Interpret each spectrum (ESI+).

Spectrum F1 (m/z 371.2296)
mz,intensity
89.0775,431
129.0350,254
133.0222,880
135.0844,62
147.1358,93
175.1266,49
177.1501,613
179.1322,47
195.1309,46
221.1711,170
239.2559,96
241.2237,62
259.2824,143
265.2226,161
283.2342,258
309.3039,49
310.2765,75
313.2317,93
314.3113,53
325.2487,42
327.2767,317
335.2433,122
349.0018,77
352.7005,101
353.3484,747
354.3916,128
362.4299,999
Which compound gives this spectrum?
The ion is C16H35O9+. A better scan would help confirm this. Much of the strong signal is not assigned to this ion. tR 2.4 min.

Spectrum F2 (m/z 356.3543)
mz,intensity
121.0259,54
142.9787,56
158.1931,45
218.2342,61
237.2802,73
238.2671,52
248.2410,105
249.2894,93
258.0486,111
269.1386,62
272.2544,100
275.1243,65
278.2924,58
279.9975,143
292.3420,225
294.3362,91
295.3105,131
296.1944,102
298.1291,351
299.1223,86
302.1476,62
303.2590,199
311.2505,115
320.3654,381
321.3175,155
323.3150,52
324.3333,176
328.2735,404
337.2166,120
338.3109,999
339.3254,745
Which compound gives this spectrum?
Best ion formula, uncertain: C22H46NO2+. Much of the strong signal is not assigned to this ion. tR 2.4 min.

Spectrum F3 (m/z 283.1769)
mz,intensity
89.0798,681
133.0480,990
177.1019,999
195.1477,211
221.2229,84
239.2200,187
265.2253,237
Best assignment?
The ion is C12H27O7+. A better scan would help confirm this. Much of the strong signal is not assigned to this ion. tR 2.4 min.

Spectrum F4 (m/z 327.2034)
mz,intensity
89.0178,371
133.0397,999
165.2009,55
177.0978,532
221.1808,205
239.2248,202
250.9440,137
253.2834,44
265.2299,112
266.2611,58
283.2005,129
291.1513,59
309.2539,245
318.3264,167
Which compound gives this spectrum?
The ion is C14H31O8+. A better scan would help confirm this. Much of the strong signal is not assigned to this ion. tR 2.4 min.

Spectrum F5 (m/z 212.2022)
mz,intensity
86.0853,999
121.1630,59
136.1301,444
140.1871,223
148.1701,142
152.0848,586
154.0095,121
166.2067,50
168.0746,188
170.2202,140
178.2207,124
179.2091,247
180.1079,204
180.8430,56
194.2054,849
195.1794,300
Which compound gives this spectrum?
Best ion formula, uncertain: C13H26NO+. A better scan would help confirm this. Much of the strong signal is not assigned to this ion. tR 2.4 min.

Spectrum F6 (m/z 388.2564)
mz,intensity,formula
115.0569,165,
133.0868,999,C6H13O3+ (piece *CCOCCOCCO)
159.0836,132,
177.1131,318,C8H17O4+ (piece *CCOCCOCCOCCO)
203.1098,75,
221.1401,44,
283.1759,41,C12H27O7+ (piece *OCCOCCOCCOCCOCCOCCO)
371.2296,208,C16H35O9+ (loss of NH3)
Annotation?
Likely Octaethylene glycol, OCCOCCOCCOCCOCCOCCOCCOCCO (C16H34O9, [M+NH4]+). A better scan would help confirm this. (p = 0.72). tR 2.4 min.
Possible structures for C16H34O9 [M+NH4]+ (probability): Octaethylene glycol, OCCOCCOCCOCCOCCOCCOCCOCCO: 0.72 | not listed: 0.28

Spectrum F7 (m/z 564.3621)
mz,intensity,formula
115.0566,285,
133.0866,999,C6H13O3+ (piece *CCOCCOCCO)
159.0824,119,
175.0983,41,C8H15O4+
177.1133,265,C8H17O4+ (piece *CCOCCOCCOCCO)
203.1109,87,
443.5247,46,
What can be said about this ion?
Likely dodecaethylene glycol, OCCOCCOCCOCCOCCOCCOCCOCCOCCOCCOCCOCCO (C24H50O13, [M+NH4]+). Class: Organooxygen compounds. (p = 0.74). tR 2.5 min.
Possible structures for C24H50O13 [M+NH4]+ (probability): dodecaethylene glycol, OCCOCCOCCOCCOCCOCCOCCOCCOCCOCCOCCOCCO: 0.74 | not listed: 0.26

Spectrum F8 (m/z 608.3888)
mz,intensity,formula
115.0565,216,
131.0706,72,C6H11O3+
133.0867,999,C6H13O3+ (piece *CCOCCOCCO)
159.0828,99,
177.1129,235,C8H17O4+ (piece *CCOCCOCCOCCO)
186.9916,43,
203.1098,64,
231.1468,40,
256.2863,40,
267.1683,41,
292.7028,40,
Which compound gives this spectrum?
Likely HO-PEG13-OH, OCCOCCOCCOCCOCCOCCOCCOCCOCCOCCOCCOCCOCCO (C26H54O14, [M+NH4]+). A better scan would help confirm this. (p = 0.73). tR 2.5 min.
Possible structures for C26H54O14 [M+NH4]+ (probability): HO-PEG13-OH, OCCOCCOCCOCCOCCOCCOCCOCCOCCOCCOCCOCCOCCO: 0.73 | not listed: 0.27

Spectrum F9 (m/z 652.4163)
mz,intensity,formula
94.0759,58,
99.0463,50,
115.0567,214,
131.0717,88,C6H11O3+
133.0869,999,C6H13O3+ (piece *CCOCCOCCO)
135.0301,53,C4H7O5+
159.0837,70,
168.9524,42,
177.1129,223,C8H17O4+ (piece *CCOCCOCCOCCO)
203.1118,57,
209.9527,51,C3NO10+
253.2541,60,C17H33O+
410.0046,56,
498.7704,58,
506.3631,59,
512.1144,55,
519.3085,54,
586.5497,54,
610.3505,55,
615.4478,56,
636.7808,62,
Identity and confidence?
Likely HO-PEG14-OH, OCCOCCOCCOCCOCCOCCOCCOCCOCCOCCOCCOCCOCCOCCO (C28H58O15, [M+NH4]+). A better scan would help confirm this. (p = 0.72). tR 2.6 min.
Possible structures for C28H58O15 [M+NH4]+ (probability): HO-PEG14-OH, OCCOCCOCCOCCOCCOCCOCCOCCOCCOCCOCCOCCOCCOCCO: 0.72 | not listed: 0.28

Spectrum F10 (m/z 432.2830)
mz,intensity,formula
115.0569,216,
133.0870,999,C6H13O3+ (piece *CCOCCOCCO)
159.0835,200,
177.1138,258,C8H17O4+ (piece *CCOCCOCCOCCO)
203.1105,93,
371.2339,40,
415.2555,97,C18H39O10+ (loss of NH3)
What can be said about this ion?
Likely Nonaethylene glycol, OCCOCCOCCOCCOCCOCCOCCOCCOCCO (C18H38O10, [M+NH4]+). (p = 0.78). tR 2.6 min.
Possible structures for C18H38O10 [M+NH4]+ (probability): Nonaethylene glycol, OCCOCCOCCOCCOCCOCCOCCOCCOCCO: 0.78 | not listed: 0.22

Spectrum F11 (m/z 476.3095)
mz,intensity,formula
115.0567,319,
131.0715,62,C6H11O3+
133.0866,999,C6H13O3+ (piece *CCOCCOCCO)
159.0833,219,
164.9921,41,
177.1133,275,C8H17O4+ (piece *CCOCCOCCOCCO)
179.8091,44,
203.1106,92,
300.0853,45,
455.6536,42,
459.2866,70,
474.6671,43,
Annotation?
Likely decaethylene glycol, OCCOCCOCCOCCOCCOCCOCCOCCOCCOCCO (C20H42O11, [M+NH4]+). A better scan would help confirm this. (p = 0.72). tR 2.6 min.
Possible structures for C20H42O11 [M+NH4]+ (probability): decaethylene glycol, OCCOCCOCCOCCOCCOCCOCCOCCOCCOCCO: 0.72 | not listed: 0.28

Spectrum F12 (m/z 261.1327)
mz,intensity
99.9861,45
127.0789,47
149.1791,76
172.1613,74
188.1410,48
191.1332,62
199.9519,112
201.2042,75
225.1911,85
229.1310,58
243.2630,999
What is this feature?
Best ion formula, uncertain: C10H22NaO6+. A better scan would help confirm this. Much of the strong signal is not assigned to this ion. tR 2.7 min.

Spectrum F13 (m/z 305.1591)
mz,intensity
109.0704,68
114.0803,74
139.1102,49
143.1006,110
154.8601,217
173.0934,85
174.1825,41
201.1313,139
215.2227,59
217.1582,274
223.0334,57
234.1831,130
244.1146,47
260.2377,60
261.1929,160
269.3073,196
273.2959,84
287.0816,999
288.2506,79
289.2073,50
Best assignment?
Best ion formula, uncertain: C12H26NaO7+. Another ion of the same compound would help confirm this. Much of the strong signal is not assigned to this ion. tR 2.7 min.

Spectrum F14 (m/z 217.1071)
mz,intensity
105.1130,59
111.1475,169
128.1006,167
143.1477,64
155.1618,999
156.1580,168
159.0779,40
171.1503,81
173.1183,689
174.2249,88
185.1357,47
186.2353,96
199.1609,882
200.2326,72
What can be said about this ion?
Losses from the precursor: CO2 to 173.1183. Low-mass fragments fit 173.1183 C9H17O3+. Formula: undetermined. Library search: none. tR 2.8 min.

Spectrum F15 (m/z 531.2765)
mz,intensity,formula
344.1316,450,
360.1294,172,
372.1235,63,
450.1372,40,
503.2556,999,C29H29N9+•
504.2977,145,
513.1592,42,
513.9882,61,
What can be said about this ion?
Likely Tris(benzyltriazolylmethyl)amine, c1ccc(Cn2cc(CN(Cc3cn(Cc4ccccc4)nn3)Cc3cn(Cc4ccccc4)nn3)nn2)cc1 (C30H30N10, [M+H]+). Class: Benzene and substituted derivatives. A better scan would help confirm this. (p = 0.73). tR 2.9 min.
Possible structures for C30H30N10 [M+H]+ (probability): Tris(benzyltriazolylmethyl)amine, c1ccc(Cn2cc(CN(Cc3cn(Cc4ccccc4)nn3)Cc3cn(Cc4ccccc4)nn3)nn2)cc1: 0.73 | c1ccc(Cc2n[nH]nc2CN(Cc2n[nH]nc2Cc2ccccc2)Cc2n[nH]nc2Cc2ccccc2)cc1: 0.04 | not listed: 0.23

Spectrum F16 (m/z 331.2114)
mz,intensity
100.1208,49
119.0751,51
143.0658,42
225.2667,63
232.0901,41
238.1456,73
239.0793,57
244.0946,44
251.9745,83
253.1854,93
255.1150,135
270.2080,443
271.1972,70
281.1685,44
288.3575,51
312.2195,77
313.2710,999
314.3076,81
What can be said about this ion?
Best ion formula, uncertain: C15H32NaO6+. Another ion of the same compound would help confirm this. Much of the strong signal is not assigned to this ion. tR 2.9 min.

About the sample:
Organism or sample type: Homo sapiens
Instrument: LTQ Orbitrap Velos
Preparation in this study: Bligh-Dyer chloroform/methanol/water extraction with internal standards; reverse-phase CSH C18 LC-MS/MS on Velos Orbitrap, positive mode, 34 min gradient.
Sample metadata: strain: HEK293T; time: 48 h; treatment: viral protein NSP4 plasmid; material: cells
Data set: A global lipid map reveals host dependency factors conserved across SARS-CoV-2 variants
